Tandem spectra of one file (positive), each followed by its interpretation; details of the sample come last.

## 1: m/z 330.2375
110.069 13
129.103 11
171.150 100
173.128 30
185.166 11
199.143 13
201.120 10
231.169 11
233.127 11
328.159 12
Best ion formula, uncertain: C16H32N3O4+. Retention time: 193 s.
Chance of each structure for C16H31N3O4 [M+H]+: Val-Val-Ile, CCC(C)C(NC(=O)C(NC(=O)C(N)C(C)C)C(C)C)C(=O)O, p=21%; other, p=79%
Annotated peaks: 129.103 = C6H13N2O+; 171.150 = C9H19N2O+; 173.128 = C8H17N2O2+; 185.166 = C10H21N2O+; 199.143 = C10H19N2O2+; 231.169 = C11H23N2O3+ loss of C5H9NO

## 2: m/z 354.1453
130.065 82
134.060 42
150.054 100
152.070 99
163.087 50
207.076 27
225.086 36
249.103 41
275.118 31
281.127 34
Likely formula C19H19N3O4 ([M+H]+, ion C19H20N3O4+). Retention time: 194 s.
Chance of each structure for C19H19N3O4 [M+H]+: Cc1ncc(CO)c(C2NC(C(=O)O)Cc3c2[nH]c2ccccc32)c1O, p=46%; Cc1ncc(CO)c(C=NC(Cc2c[nH]c3ccccc23)C(=O)O)c1O, p=9%; O=C(O)C1=CC(=CC=NC(Cc2c[nH]c3ccccc23)C(=O)O)CCN1, p=3%; other, p=42%
Annotated peaks: 130.065 = C9H8N+; 134.060 = C8H8NO+; 150.054 = C8H8NO2+; 152.070 = C8H10NO2+; 163.087 = C9H11N2O+; 207.076 = C10H11N2O3+; 225.086 = C10H13N2O4+; 249.103 = C16H13N2O+; 275.118 = C18H15N2O+ loss of CH5NO3; 281.127 = C17H17N2O2+ loss of C2H3NO2

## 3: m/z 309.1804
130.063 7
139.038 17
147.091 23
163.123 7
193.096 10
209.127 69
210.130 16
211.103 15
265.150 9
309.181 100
Neutral losses: C6H10O4 to 163.123. Candidate ion formulas, none certain: C16H25N2O4+, score 0.14. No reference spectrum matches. Retention time: 195 s.

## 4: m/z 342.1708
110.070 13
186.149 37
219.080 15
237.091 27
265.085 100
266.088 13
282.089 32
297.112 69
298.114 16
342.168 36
Composition C20H24NO4+; not identified further. Likely class: Aporphines. Retention time: 198 s.
Chance of each structure for C20H23NO4 [M+H]+: Magnoflorine, COc1cc2c3c(c1[O-])-c1c(ccc(OC)c1O)CC3[N+](C)(C)CC2, p=30%; other, p=70%
Annotated peaks: 237.091 = C16H13O2+; 265.085 = C17H13O3+ loss of C3H11NO; 297.112 = C18H17O4+ loss of C2H7N; 342.168 = precursor

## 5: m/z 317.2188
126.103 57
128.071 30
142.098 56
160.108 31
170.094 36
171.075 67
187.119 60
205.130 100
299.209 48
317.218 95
Neutral losses: H2O to 299.209. Candidate ion formulas, none certain: C14H29N4O4+, score 0.77. The first would be C14H28N4O4 as [M+H]+. Assuming C14H29N4O4+: main product ions: 299.209 C14H27N4O3+, 205.130 C7H17N4O3+, 187.119 C7H15N4O2+, 171.075 C7H11N2O3+, 160.108 C6H14N3O2+, 142.098 C6H12N3O+, 128.071 C6H10NO2+, 126.103 C6H12N3+. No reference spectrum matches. Retention time: 204 s.

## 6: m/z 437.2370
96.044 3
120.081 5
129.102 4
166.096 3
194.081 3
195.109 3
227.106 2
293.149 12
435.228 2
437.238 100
Formula: undetermined. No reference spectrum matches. Retention time: 206 s.

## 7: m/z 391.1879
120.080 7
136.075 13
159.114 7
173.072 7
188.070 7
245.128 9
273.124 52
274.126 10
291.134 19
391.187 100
Neutral losses: C6H10O4 to 245.128. Candidate ion formulas, none certain: C20H27N2O6+, score 0.08. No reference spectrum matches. Retention time: 208 s.

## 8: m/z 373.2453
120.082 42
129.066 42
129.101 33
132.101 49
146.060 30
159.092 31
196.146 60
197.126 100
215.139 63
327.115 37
Likely formula C17H32N4O5 ([M+H]+, ion C17H33N4O5+). A better scan would help confirm this. Retention time: 208 s.
Annotated peaks: 120.082 = C8H10N+; 129.066 = C5H9N2O2+; 129.101 = C6H13N2O+; 132.101 = C6H14NO2+; 146.060 = C9H8NO+; 159.092 = C10H11N2+; 196.146 = C10H18N3O+; 197.126 = C5H17N4O4+; 215.139 = C10H19N2O3+

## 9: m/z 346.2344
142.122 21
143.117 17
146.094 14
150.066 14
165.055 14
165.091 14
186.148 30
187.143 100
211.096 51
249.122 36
Best ion formula, uncertain: C21H32NO3+. A better scan would help confirm this. Some main peaks are unassigned, so the spectrum may be mixed. Retention time: 209 s.

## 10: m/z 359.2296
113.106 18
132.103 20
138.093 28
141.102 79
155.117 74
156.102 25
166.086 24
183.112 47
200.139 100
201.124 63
[M+H]+ of C16H30N4O5; a weak lead is Asn-Ile-Leu, CCC(C)C(NC(=O)C(N)CC(N)=O)C(=O)NC(CC(C)C)C(=O)O or something close to it. Retention time: 210 s.
Annotated peaks: 113.106 = C6H13N2+; 132.103 = C6H14NO2+; 138.093 = C8H12NO+; 141.102 = C7H13N2O+; 155.117 = C8H15N2O+; 156.102 = C8H14NO2+; 166.086 = C9H12NO2+; 183.112 = C9H15N2O2+; 200.139 = C9H18N3O2+; 201.124 = C9H17N2O3+

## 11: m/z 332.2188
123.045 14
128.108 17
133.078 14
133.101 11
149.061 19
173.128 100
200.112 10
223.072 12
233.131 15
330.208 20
Likely formula C15H29N3O5 ([M+H]+, ion C15H30N3O5+). A better scan would help confirm this. Retention time: 213 s.
Annotated peaks: 123.045 = C7H7O2+; 128.108 = C7H14NO+; 133.078 = C8H9N2+; 133.101 = C10H13+; 149.061 = C9H9O2+; 173.128 = C8H17N2O2+; 233.131 = C13H17N2O2+ loss of C2H13NO3

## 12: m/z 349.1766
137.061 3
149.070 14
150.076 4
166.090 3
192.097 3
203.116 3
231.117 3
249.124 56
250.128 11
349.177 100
Likely formula C18H24N2O5 ([M+H]+, ion C18H25N2O5+). A better scan would help confirm this. Retention time: 213 s.
Annotated peaks: 137.061 = C8H9O2+; 149.070 = C8H9N2O+; 249.124 = C13H17N2O3+; 349.177 = precursor

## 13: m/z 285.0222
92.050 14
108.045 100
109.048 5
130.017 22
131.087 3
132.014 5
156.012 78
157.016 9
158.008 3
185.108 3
Likely Sulfachloropyridazine, Nc1ccc(S(=O)(=O)Nc2ccc(Cl)nn2)cc1 (C10H9ClN4O2S, [M+H]+). Retention time: 215 s.
Chance of each structure for C10H9ClN4O2S [M+H]+: Sulfachloropyridazine, Nc1ccc(S(=O)(=O)Nc2ccc(Cl)nn2)cc1, p=81%; Sulfaclozine, Nc1ccc(S(=O)(=O)Nc2cncc(Cl)n2)cc1, p=6%; other, p=13%
Annotated peaks: 92.050 = C6H6N+ (piece *c1ccc(N)cc1); 108.045 = C6H6NO+; 130.017 = C4H5ClN3+ (piece *Nc1ccc(Cl)nn1); 156.012 = C6H6NO2S+ (piece *S(=O)(=O)c1ccc(N)cc1)

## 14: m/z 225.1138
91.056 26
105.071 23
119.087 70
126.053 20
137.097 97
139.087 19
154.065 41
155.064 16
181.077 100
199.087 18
Composition C12H17O4+; not identified further. A better scan would help confirm this. Some main peaks are unassigned, so the spectrum may be mixed. Retention time: 217 s.

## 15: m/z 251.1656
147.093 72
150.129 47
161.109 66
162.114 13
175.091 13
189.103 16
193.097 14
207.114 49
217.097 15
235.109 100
Formula: undetermined. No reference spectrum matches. Retention time: 219 s.

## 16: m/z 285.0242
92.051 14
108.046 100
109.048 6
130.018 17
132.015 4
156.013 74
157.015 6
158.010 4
Likely Sulfachloropyridazine, Nc1ccc(S(=O)(=O)Nc2ccc(Cl)nn2)cc1 (C10H9ClN4O2S, [M+H]+). Retention time: 220 s.

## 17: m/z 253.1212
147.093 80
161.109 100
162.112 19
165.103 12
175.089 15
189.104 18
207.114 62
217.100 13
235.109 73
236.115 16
Tentatively 3-ethyl-2,5-pyrazinedipropanoic acid, CCc1nc(CCC(=O)O)cnc1CCC(=O)O (C12H16N2O4, [M+H]+). Retention time: 221 s.
Chance of each structure for C12H16N2O4 [M+H]+: 3-ethyl-2,5-pyrazinedipropanoic acid, CCc1nc(CCC(=O)O)cnc1CCC(=O)O, p=51%; Cc1nc(CCC(=O)O)c(C)nc1CCC(=O)O, p=7%; other, p=42%
Annotated peaks: 147.093 = C9H11N2+; 161.109 = C10H13N2+ loss of C2H4O4; 165.103 = C9H13N2O+ loss of C3H4O3; 175.089 = C10H11N2O+ loss of C2H6O3; 189.104 = C11H13N2O+ loss of CH2O2 + H2O; 207.114 = C11H15N2O2+ loss of CH2O2; 217.100 = C12H13N2O2+ loss of 2 H2O; 235.109 = C12H15N2O3+ loss of H2O

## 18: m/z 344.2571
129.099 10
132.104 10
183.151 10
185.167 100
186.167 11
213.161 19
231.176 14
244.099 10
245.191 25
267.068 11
Best ion formula, uncertain: C17H34N3O4+. A better scan would help confirm this. Retention time: 224 s.
Chance of each structure for C17H33N3O4 [M+H]+: Val-Ile-Ile, CCC(C)C(NC(=O)C(NC(=O)C(N)C(C)C)C(C)CC)C(=O)O, p=14%; Val-Ile-Leu, CCC(C)C(NC(=O)C(N)C(C)C)C(=O)NC(CC(C)C)C(=O)O, p=8%; Ile-Val-Leu, CCC(C)C(N)C(=O)NC(C(=O)NC(CC(C)C)C(=O)O)C(C)C, p=6%; Val-Leu-Ile, CCC(C)C(NC(=O)C(CC(C)C)NC(=O)C(N)C(C)C)C(=O)O, p=5%; other, p=67%
Annotated peaks: 183.151 = C10H19N2O+; 185.167 = C10H21N2O+; 213.161 = C11H21N2O2+; 231.176 = C16H23O+

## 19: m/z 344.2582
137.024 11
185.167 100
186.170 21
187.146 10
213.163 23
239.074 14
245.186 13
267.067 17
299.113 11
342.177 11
Best ion formula, uncertain: C17H34N3O4+. A better scan would help confirm this. Some main peaks are unassigned, so the spectrum may be mixed. Retention time: 225 s.

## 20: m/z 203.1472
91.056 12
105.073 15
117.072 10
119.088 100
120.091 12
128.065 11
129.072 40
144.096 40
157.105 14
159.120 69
Neutral losses: C2H6O to 157.105. Candidate ion formulas, none certain: C11H23OS+, score 0.43. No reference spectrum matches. Retention time: 236 s.

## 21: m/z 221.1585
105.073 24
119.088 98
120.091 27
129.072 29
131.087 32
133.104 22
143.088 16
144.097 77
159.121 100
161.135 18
Candidate ion formulas, none certain: C11H25O2S+, score 0.08. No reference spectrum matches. Retention time: 238 s.

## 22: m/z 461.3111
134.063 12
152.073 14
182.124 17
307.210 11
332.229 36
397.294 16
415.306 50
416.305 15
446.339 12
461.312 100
Neutral losses: CH2O2 to 415.306, CH2O2 + H2O to 397.294. Formula: undetermined. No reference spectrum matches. Retention time: 244 s.

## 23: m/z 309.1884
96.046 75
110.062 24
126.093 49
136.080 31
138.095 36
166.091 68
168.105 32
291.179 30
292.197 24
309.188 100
Neutral losses: H2O to 291.179. Formula: undetermined. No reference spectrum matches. Retention time: 254 s.

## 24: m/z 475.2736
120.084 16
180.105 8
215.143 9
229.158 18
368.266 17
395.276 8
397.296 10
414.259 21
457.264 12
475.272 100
Neutral losses: H2O to 457.264. Candidate ion formulas, none certain: C25H39N4O3S+, score 0.17. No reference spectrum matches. Retention time: 255 s.

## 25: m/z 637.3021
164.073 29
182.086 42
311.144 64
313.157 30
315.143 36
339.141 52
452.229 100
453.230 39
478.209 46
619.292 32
Neutral losses: H2O to 619.292. Formula: undetermined. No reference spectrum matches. Retention time: 256 s.

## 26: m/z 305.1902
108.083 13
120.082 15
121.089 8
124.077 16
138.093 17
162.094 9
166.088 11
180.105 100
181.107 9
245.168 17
Neutral losses: C2H4O2 to 245.168. Fragments with one fitting formula: 138.093 C8H12NO+. Formula: undetermined. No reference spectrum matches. Retention time: 271 s.

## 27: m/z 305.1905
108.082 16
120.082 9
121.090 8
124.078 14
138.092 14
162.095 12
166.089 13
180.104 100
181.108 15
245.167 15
Neutral losses: C2H4O2 to 245.167. Fragments with one fitting formula: 108.082 C7H10N+. Formula: undetermined. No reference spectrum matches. Retention time: 273 s.

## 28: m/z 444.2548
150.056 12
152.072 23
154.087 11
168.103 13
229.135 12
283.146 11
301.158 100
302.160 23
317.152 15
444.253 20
Candidate ion formulas, none certain: C22H39NO6P+, score 0.33. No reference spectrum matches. Retention time: 278 s.

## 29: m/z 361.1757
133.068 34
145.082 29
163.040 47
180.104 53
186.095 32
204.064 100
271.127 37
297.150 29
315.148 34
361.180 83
Best ion formula, uncertain: C19H25N2O5+. The call may need more than this one scan. Retention time: 282 s.
Annotated peaks: 163.040 = C9H7O3+; 180.104 = C10H14NO2+; 204.064 = C11H10NO3+; 271.127 = C12H19N2O5+ loss of C7H6

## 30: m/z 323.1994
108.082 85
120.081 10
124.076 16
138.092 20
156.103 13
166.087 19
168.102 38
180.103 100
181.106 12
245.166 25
Best ion formula, uncertain: C17H27N2O4+. Retention time: 283 s.
Annotated peaks: 108.082 = C7H10N+; 120.081 = C8H10N+; 124.076 = C7H10NO+; 138.092 = C8H12NO+; 156.103 = C8H14NO2+; 166.087 = C9H12NO2+; 168.102 = C9H14NO2+; 180.103 = C10H14NO2+; 245.166 = C15H21N2O+ loss of C2H6O3

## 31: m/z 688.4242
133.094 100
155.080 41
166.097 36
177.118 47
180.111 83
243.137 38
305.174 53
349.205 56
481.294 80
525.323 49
Formula: undetermined. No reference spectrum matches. Retention time: 303 s.

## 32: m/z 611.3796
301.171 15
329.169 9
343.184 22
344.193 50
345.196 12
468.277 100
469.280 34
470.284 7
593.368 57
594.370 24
Neutral losses: H2O to 593.368. Candidate ion formulas, none certain: C34H51N4O6+, score 0.16. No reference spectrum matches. Retention time: 308 s.

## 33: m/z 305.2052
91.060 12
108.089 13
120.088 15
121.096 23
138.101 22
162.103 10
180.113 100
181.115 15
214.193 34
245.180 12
Candidate ion formulas, none certain: C14H29N2O5+, score 0.29. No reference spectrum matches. Retention time: 312 s.

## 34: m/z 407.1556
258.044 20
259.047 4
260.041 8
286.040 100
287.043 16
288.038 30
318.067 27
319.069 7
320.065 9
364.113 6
Reads as metal adduct ion. Retention time: 325 s.

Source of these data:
Source: Homo sapiens
Mass spectrometer: maXis
Study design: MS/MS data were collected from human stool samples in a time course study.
Method: maXis instrument, MS/MS
Material: stool
Dataset: Human Stool Study from Human Stool
Keywords: Human, Time Course, Stool
